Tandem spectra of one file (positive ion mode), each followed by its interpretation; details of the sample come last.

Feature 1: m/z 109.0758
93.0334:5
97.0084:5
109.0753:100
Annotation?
Ion formula C6H9N2+; adduct and structure open. This scan alone may not settle the call. Retention 564 s.

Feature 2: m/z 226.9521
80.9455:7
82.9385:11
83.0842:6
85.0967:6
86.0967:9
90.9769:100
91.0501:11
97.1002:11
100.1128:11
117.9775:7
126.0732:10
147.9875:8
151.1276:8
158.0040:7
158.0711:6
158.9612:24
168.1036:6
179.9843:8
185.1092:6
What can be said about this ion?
Likely salt cluster ion: C3H3O6Na4+. This scan alone may not settle the call. Estimated probability 0.95. Retention 598 s.

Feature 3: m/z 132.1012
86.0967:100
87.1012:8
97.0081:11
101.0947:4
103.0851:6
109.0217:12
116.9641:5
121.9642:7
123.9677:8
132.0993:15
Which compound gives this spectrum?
Neutral losses: CH2O2 to 86.0967. Fragments with one fitting formula: 86.0967 C5H12N+. Commonly read as 86.0967 (leucine or isoleucine immonium), though other structures fit. Retention 577 s.

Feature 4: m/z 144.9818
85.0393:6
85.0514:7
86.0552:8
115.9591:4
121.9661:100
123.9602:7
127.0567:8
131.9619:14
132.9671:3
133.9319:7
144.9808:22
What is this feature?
Ion formula C2H7ClO3P+; adduct and structure open. This scan alone may not settle the call. Some main peaks are unassigned, so the spectrum may be mixed. Retention 540 s.

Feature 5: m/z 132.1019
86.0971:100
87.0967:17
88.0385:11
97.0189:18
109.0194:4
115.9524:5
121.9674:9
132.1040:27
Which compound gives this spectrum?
Tentatively Leucine, CC(C)CC(N)C(=O)O or a related isomer (C6H13NO2, [M+H]+). Likely class: Carboxylic acids and derivatives. Estimated probability 0.61. Retention 546 s.
Ranked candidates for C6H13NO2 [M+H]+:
Leucine, CC(C)CC(N)C(=O)O, p=0.61
Isoleucine, CCC(C)C(N)C(=O)O, p=0.06
something else, p=0.33
Assigned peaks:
88.0385 C3H6NO2+
86.0971 C5H12N+

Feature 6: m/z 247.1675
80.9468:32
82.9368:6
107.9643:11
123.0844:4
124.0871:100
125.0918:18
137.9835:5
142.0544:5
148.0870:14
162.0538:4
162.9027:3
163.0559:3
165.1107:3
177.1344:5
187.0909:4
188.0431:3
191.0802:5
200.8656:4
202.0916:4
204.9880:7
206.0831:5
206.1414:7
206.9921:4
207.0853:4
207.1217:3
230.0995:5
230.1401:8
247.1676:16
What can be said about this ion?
Ion formula probably C12H19N6+. This scan alone may not settle the call. Estimated probability 0.90. Retention 566 s.
Assigned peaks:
247.1676 C12H19N6+ precursor
230.1401 C12H16N5+
148.0870 C8H10N3+
124.0871 C6H10N3+

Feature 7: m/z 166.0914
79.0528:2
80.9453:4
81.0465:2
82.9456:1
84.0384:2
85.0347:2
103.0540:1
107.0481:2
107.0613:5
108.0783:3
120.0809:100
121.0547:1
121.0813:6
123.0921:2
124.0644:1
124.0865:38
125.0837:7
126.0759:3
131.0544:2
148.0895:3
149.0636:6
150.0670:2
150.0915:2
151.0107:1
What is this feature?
No annotation. Retention 583 s.

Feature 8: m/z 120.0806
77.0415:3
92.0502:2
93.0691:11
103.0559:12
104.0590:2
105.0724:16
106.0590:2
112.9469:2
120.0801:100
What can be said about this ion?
Ion formula C8H10N+; adduct and structure open. This scan alone may not settle the call. Retention 579 s.

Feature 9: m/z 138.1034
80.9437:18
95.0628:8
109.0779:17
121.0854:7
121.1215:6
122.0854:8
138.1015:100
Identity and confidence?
Ion formula C7H12N3+; adduct and structure open. This scan alone may not settle the call. Retention 575 s.

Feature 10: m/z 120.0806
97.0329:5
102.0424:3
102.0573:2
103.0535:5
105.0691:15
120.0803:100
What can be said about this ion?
Ion formula C8H10N+; adduct and structure open. Retention 544 s.

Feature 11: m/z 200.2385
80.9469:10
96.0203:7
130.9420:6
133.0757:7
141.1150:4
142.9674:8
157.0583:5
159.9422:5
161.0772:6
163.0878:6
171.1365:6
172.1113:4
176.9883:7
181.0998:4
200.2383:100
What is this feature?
Ion formula probably C13H30N+. This scan alone may not settle the call. Retention 522 s.

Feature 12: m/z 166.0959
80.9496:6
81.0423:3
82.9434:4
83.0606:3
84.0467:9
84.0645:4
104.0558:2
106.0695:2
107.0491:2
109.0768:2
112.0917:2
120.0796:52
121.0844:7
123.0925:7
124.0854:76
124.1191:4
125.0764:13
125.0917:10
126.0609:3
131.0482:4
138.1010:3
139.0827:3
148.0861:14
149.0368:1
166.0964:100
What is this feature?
Neutral losses: H2O to 148.0861, C2H2O to 124.0854. Fragments with one fitting formula: 148.0861 C8H10N3+. Retention 550 s.

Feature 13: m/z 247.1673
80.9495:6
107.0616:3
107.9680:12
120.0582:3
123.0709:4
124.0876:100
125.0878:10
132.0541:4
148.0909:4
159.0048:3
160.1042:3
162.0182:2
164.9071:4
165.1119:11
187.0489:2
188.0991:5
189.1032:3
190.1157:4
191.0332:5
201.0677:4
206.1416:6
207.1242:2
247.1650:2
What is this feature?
Ion formula probably C12H19N6+. This scan alone may not settle the call. Estimated probability 0.90. Retention 535 s.
Assigned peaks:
247.1650 C12H19N6+ precursor
124.0876 C6H10N3+

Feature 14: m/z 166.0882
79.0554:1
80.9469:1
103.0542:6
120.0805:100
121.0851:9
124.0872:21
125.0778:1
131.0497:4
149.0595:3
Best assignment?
Fragments with one fitting formula: 103.0542 C8H7+. Retention 542 s.

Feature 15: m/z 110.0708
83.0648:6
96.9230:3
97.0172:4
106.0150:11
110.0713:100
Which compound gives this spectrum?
Ion formula C5H8N3+; adduct and structure open. This scan alone may not settle the call. Retention 561 s.

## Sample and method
Sample origin: Escherichia coli
Instrument: maXis 4G
Preparation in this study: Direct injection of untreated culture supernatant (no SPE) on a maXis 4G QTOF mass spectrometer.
Material: culture supernatant
Extract: untreated, no SPE
Setting: American Gut bloom isolates
Method: direct injection, maXis 4G
Study: AMG Bloom Attack untreated supernatant
Tags: bloom, bacteria, cultures
Repository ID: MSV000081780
